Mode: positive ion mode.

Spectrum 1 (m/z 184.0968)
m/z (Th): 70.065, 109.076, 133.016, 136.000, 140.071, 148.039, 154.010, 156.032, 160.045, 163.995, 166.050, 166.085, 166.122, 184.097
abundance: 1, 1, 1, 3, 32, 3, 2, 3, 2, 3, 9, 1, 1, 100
ann: C4H8N+ (C5H6O3 lost), -, -, -, C7H10NO2+ (C2H4O lost), -, -, -, -, -, -, -, -, C9H14NO3+ precursor
Interpretation: [M+H]+ of C9H13NO3; best candidate, uncertain: 4(1H)-Pyridinone, 2-ethyl-3-hydroxy-1-(2-hydroxyethyl)-, CCc1c(O)c(=O)ccn1CCO. Elutes at 0.4 min.
Ranked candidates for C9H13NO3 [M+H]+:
  0.50 4(1H)-Pyridinone, 2-ethyl-3-hydroxy-1-(2-hydroxyethyl)-, CCc1c(O)c(=O)ccn1CCO
  0.50 something else

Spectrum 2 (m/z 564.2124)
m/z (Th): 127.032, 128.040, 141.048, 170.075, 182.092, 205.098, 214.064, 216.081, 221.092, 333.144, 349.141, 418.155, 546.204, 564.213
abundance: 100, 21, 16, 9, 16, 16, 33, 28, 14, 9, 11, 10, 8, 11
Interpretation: Mass differences fit C6H10O4 to 418.155. Elutes at 0.6 min.

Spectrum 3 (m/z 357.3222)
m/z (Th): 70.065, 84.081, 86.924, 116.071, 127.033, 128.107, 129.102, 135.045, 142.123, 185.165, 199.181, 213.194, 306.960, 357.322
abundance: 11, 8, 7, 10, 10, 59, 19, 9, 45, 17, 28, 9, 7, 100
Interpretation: Tentative formulas, best first: C19H41N4O2+ (72% of fragment height). The first would be C19H40N4O2 as [M+H]+. Under C19H41N4O2+: main product ions: 199.181 C11H23N2O+, 185.165 C10H21N2O+, 142.123 C8H16NO+, 135.045 C8H7O2+, 129.102 C6H13N2O+, 128.107 C7H14NO+, 116.071 C5H10NO2+, 84.081 C5H10N+, 70.065 C4H8N+. Elutes at 1.0 min.

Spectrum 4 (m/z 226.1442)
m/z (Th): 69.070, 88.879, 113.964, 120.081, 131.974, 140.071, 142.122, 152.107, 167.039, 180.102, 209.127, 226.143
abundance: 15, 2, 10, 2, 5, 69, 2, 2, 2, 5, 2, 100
ann: C5H9+ (C7H11NO3 lost), -, -, -, -, C7H10NO2+ (C5H10O lost), -, -, -, C10H14NO2+ (C2H6O lost), -, C12H20NO3+ precursor
Interpretation: Likely formula C12H19NO3 ([M+H]+, ion C12H20NO3+). Elutes at 1.0 min.

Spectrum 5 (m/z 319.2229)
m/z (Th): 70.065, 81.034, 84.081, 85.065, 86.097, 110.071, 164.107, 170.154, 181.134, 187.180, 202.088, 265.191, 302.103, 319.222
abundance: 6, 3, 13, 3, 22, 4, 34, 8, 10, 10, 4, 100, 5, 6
ann: C4H8N+, -, C5H10N+, -, C5H12N+, -, C10H14NO+ (C5H17NO4 lost), C10H20NO+ (C5H11NO4 lost), -, C10H23N2O+ (C5H8O4 lost), -, C15H25N2O2+ (3 H2O lost), -, C15H31N2O5+ precursor
Interpretation: Likely formula C15H30N2O5 ([M+H]+, ion C15H31N2O5+). Likely class: Carboxylic acids and derivatives. A better scan would help confirm this. Elutes at 1.0 min.
Ranked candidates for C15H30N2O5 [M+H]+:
  0.29 Pegvaliase, COCCOCCCCCC(=O)NCCCCC(N)C(=O)O
  0.71 something else

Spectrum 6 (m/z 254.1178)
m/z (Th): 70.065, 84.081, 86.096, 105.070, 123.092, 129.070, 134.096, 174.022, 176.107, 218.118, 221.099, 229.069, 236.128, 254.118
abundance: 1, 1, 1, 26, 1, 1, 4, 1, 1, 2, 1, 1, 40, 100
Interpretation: Small ions: 134.096 C9H12N+, 105.070 C8H9+. Elutes at 0.7 min.

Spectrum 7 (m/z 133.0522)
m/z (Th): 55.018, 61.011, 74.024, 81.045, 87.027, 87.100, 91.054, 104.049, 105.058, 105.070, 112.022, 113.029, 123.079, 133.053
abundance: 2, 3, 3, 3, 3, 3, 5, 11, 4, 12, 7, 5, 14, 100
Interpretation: Mass differences fit CO to 105.058. Small ions: 104.049 C7H6N+, 91.054 C7H7+. Possible markers: 91.054 (benzyl or tropylium). Elutes at 1.0 min.

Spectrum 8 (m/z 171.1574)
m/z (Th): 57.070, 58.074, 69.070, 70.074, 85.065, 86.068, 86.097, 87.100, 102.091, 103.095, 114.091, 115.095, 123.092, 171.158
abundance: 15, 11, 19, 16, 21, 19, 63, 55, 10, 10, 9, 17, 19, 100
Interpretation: The ion is C10H20NO+. What was isolated is the M+1 isotope of that ion. Elutes at 1.0 min.

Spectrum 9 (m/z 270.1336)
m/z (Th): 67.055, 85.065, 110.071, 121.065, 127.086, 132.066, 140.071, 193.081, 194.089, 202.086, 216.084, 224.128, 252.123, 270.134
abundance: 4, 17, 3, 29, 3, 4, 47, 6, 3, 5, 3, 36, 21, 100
ann: C5H7+, C5H9O+ (C8H11NO4 lost), -, C8H9O+ (C5H11NO4 lost), -, C5H10NO3+ (C8H10O2 lost), C7H10NO2+ (C6H10O3 lost), -, -, C12H12NO2+ (CH8O3 lost), -, C12H18NO3+ (CH2O2 lost), C13H18NO4+ (H2O lost), C13H20NO5+ precursor
Interpretation: Likely formula C13H19NO5 ([M+H]+, ion C13H20NO5+). A better scan would help confirm this. Elutes at 0.4 min.

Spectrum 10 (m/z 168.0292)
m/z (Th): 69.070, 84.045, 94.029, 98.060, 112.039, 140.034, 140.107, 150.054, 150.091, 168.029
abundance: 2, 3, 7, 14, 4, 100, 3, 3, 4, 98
ann: -, -, C5H4NO+ (C2H2O3 lost), -, -, C6H6NO3+ (CO lost), -, -, -, C7H6NO4+ precursor
Interpretation: [M+H]+ of C7H5NO4; a weak lead is 2,6-Pyridinedicarboxylic acid, O=C(O)c1cccc(C(=O)O)n1 or something close to it. Likely class: Pyridines and derivatives. A better scan would help confirm this. Elutes at 0.8 min.
Ranked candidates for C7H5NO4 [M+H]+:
  0.47 2,6-Pyridinedicarboxylic acid, O=C(O)c1cccc(C(=O)O)n1
  0.04 6-formyl-5-hydroxypyridine-2-carboxylic acid, O=Cc1nc(C(=O)O)ccc1O
  0.03 6-formyl-4-oxo-1H-pyridine-2-carboxylic acid, O=Cc1cc(=O)cc(C(=O)O)[nH]1
  0.46 something else

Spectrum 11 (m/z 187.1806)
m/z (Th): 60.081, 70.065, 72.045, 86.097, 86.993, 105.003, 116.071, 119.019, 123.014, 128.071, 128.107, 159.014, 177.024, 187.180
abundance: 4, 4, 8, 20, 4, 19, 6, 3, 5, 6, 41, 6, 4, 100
ann: C3H10N+ (C7H13NO lost), C4H8N+ (C6H15NO lost), C3H6NO+ (C7H17N lost), C5H12N+ (C5H11NO lost), -, -, -, -, -, -, C7H14NO+ (C3H9N lost), -, -, C10H23N2O+ precursor
Interpretation: The ion is C10H23N2O+. A better scan would help confirm this. Elutes at 0.4 min.
Ranked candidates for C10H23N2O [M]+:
  0.40 5-acetamidopentyl(trimethyl)azanium, CC(=O)NCCCCC[N+](C)(C)C
  0.60 something else

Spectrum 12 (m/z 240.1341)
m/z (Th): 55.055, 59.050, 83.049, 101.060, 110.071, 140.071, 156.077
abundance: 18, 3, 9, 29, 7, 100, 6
ann: C4H7+ (C7H11N3O3 lost), -, C5H7O+ (C6H11N3O2 lost), C5H9O2+ (C6H9N3O lost), C5H8N3+ (C6H10O3 lost), C7H10NO2+ (C4H8N2O lost), C6H10N3O2+ (C5H8O lost)
Interpretation: Likely formula C11H17N3O3 ([M+H]+, ion C11H18N3O3+). A better scan would help confirm this. Elutes at 0.5 min.
Ranked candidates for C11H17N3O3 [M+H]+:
  0.11 CCOC(=O)C(Cc1cncn1C)NC(C)=O (in silico)
  0.07 CCOC(=O)C(Cc1cn(C)cn1)NC(C)=O (in silico)
  0.82 something else

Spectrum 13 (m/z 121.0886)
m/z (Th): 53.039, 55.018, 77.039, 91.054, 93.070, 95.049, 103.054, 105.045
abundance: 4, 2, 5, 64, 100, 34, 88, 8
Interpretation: Small ions: 93.070 C7H9+, 91.054 C7H7+. Possible markers: 91.054 (benzyl or tropylium). Elutes at 0.4 min.

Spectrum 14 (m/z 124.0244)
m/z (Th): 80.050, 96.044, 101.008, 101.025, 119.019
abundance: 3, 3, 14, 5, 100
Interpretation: Likely magnesium adduct ion: MgC4H6NO2+. Elutes at 0.4 min.

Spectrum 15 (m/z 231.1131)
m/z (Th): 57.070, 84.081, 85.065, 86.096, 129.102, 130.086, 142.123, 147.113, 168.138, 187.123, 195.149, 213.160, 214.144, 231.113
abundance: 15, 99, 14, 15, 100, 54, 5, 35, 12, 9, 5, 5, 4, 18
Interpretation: Tentative composition C13H15N2O2+. A better scan would help confirm this. Elutes at 0.6 min.

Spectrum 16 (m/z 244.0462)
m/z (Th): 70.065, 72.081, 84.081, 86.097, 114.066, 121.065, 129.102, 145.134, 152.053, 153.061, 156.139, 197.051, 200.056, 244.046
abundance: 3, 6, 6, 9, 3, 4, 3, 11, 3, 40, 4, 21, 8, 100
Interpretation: Mass differences fit CO2 to 200.056. Tentative formulas, best first: C10H14NO2S2+ (74% of fragment height). The first would be C10H13NO2S2 as [M+H]+. Under C10H14NO2S2+: assigned ions: 200.056 C9H14NS2+, 152.053 C8H10NS+, 121.065 C8H9O+, 84.081 C5H10N+, 72.081 C4H10N+, 70.065 C4H8N+. Elutes at 0.6 min.

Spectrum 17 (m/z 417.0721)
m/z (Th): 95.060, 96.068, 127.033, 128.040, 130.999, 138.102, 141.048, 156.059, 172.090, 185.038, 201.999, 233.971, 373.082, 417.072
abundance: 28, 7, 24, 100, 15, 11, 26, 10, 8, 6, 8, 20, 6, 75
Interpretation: Small ions: 138.102 C7H12N3+, 95.060 C5H7N2+. Elutes at 0.5 min.

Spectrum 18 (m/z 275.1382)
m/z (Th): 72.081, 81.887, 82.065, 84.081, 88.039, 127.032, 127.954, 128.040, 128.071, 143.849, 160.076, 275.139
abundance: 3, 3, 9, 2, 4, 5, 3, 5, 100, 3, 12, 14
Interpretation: Small ions: 128.071 C6H10NO2+, 82.065 C5H8N+. Elutes at 0.9 min.

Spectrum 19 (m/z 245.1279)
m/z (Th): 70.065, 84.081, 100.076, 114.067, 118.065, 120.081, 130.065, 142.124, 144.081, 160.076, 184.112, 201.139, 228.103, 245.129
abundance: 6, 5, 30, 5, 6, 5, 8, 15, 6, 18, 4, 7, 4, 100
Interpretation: Small ions: 144.081 C10H10N+, 130.065 C9H8N+, 120.081 C8H10N+, 118.065 C8H8N+, 100.076 C5H10NO+, 84.081 C5H10N+, 70.065 C4H8N+. Possible markers: 130.065 (indole methylene), 120.081 (phenylalanine immonium), 84.081 (lysine or pipecolate immonium). Elutes at 1.0 min.

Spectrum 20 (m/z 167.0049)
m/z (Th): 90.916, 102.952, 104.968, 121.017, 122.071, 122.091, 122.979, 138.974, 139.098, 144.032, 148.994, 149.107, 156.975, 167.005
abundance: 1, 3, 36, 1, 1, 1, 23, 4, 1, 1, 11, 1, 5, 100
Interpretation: Reads as inorganic or metal-containing ion. Elutes at 0.3 min.

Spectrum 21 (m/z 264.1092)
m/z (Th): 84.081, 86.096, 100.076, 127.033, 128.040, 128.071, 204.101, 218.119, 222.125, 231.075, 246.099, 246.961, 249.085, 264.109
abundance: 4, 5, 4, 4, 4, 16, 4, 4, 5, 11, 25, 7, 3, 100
ann: C5H10N+ (C6H4N4O3 lost), -, C5H10NO+ (C6H4N4O2 lost), -, -, C6H10NO2+ (C5H4N4O lost), C10H12N4O+•, -, -, C10H9N5O2+•, C11H12N5O2+ (H2O lost), -, -, C11H14N5O3+ precursor
Interpretation: Tentative composition C11H14N5O3+. Elutes at 1.0 min.

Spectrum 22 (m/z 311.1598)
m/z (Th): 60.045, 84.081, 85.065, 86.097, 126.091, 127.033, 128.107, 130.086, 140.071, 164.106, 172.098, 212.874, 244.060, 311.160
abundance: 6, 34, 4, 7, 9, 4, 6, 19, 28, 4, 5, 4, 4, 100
ann: C2H6NO+, C5H10N+, C5H9O+, C5H12N+, C7H12NO+ (C8H11NO4 lost), -, C7H14NO+ (C8H9NO4 lost), C6H12NO2+ (C9H11NO3 lost), C7H10NO2+ (C8H13NO3 lost), C10H14NO+ (C5H9NO4 lost), -, -, -, C15H23N2O5+ precursor
Interpretation: Likely formula C15H22N2O5 ([M+H]+, ion C15H23N2O5+). Likely class: Carboxylic acids and derivatives. Elutes at 0.7 min.

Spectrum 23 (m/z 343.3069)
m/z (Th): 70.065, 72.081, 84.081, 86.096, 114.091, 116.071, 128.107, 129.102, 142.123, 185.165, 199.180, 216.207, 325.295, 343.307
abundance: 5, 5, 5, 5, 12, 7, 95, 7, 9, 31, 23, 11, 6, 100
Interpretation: Tentative formulas, best first: C18H39N4O2+ (93% of fragment height). The first would be C18H38N4O2 as [M+H]+. Under C18H39N4O2+: assigned ions: 325.295 C18H37N4O+, 216.207 C11H26N3O+, 199.180 C11H23N2O+, 185.165 C10H21N2O+, 142.123 C8H16NO+, 129.102 C6H13N2O+, 128.107 C7H14NO+, 116.071 C5H10NO2+, 114.091 C6H12NO+, 86.096 C5H12N+, 84.081 C5H10N+, 72.081 C4H10N+, 70.065 C4H8N+. Elutes at 0.5 min.

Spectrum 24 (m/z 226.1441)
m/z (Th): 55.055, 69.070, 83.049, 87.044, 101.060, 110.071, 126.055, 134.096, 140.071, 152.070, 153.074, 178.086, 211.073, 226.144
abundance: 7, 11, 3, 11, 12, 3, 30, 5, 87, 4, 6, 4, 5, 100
ann: C4H7+ (C8H13NO3 lost), C5H9+ (C7H11NO3 lost), -, C4H7O2+ (C8H13NO lost), C5H9O2+ (C7H11NO lost), -, C6H8NO2+ (C6H12O lost), C9H12N+ (C3H8O3 lost), C7H10NO2+ (C5H10O lost), C8H10NO2+ (C4H10O lost), -, C10H12NO2+ (C2H8O lost), -, C12H20NO3+ precursor
Interpretation: Tentative composition C12H20NO3+. Elutes at 0.6 min.

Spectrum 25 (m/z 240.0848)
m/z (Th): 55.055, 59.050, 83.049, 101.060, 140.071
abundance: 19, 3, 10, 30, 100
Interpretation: Small ions: 140.071 C7H10NO2+, 101.060 C5H9O2+, 83.049 C5H7O+, 55.055 C4H7+. Elutes at 0.7 min.

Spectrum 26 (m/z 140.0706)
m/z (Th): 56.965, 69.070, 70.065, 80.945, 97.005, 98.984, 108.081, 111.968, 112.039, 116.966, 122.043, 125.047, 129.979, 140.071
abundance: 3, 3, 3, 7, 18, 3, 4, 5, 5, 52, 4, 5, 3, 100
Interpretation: Likely formula C7H9NO2 ([M+H]+, ion C7H10NO2+). Elutes at 0.9 min.

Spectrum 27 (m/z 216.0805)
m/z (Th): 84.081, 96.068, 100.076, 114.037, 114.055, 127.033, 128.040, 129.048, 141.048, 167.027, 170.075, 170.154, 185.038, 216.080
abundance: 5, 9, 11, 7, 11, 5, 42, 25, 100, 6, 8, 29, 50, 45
ann: C5H10N+ (C3H4N2O2S lost), -, C5H10NO+ (C3H4N2OS lost), C5H8NS+ (C3H6N2O2 lost), C5H8NO2+ (C3H6N2S lost), C5H7N2S+ (C3H7NO2 lost), -, C5H9N2S+ (C3H5NO2 lost), C6H9N2S+ (C2H5NO2 lost), C7H7N2OS+ (CH7NO lost), C7H12N3S+ (CH2O2 lost), -, C7H9N2O2S+ (CH5N lost), C8H14N3O2S+ precursor
Interpretation: [M+H]+ of C8H13N3O2S; a weak lead is Ovothiol B, CNC(Cc1c(S)ncn1C)C(=O)O or something close to it. Likely class: Carboxylic acids and derivatives. Elutes at 0.9 min.
Ranked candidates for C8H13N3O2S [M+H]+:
  0.38 Ovothiol B, CNC(Cc1c(S)ncn1C)C(=O)O
  0.62 something else

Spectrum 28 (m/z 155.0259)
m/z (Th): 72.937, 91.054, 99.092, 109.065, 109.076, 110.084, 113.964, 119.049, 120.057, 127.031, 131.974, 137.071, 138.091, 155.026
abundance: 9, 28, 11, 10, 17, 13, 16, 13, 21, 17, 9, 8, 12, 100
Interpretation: Mass differences fit CO to 127.031, HCl to 119.049. Small ions: 91.054 C7H7+. Possible markers: 91.054 (benzyl or tropylium). Elutes at 0.6 min.

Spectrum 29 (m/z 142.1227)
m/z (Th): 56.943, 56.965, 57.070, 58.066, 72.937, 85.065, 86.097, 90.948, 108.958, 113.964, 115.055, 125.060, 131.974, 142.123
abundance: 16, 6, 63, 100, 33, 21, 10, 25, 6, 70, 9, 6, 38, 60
ann: -, -, C4H9+ (C4H7NO lost), C3H8N+ (C5H8O lost), -, C5H9O+ (C3H7N lost), C5H12N+ (C3H4O lost), -, -, -, -, -, -, C8H16NO+ precursor
Interpretation: Likely formula C8H15NO ([M+H]+, ion C8H16NO+). Elutes at 0.9 min.

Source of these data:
Source given for the study: environmental samples
MS platform: Q Exactive
Study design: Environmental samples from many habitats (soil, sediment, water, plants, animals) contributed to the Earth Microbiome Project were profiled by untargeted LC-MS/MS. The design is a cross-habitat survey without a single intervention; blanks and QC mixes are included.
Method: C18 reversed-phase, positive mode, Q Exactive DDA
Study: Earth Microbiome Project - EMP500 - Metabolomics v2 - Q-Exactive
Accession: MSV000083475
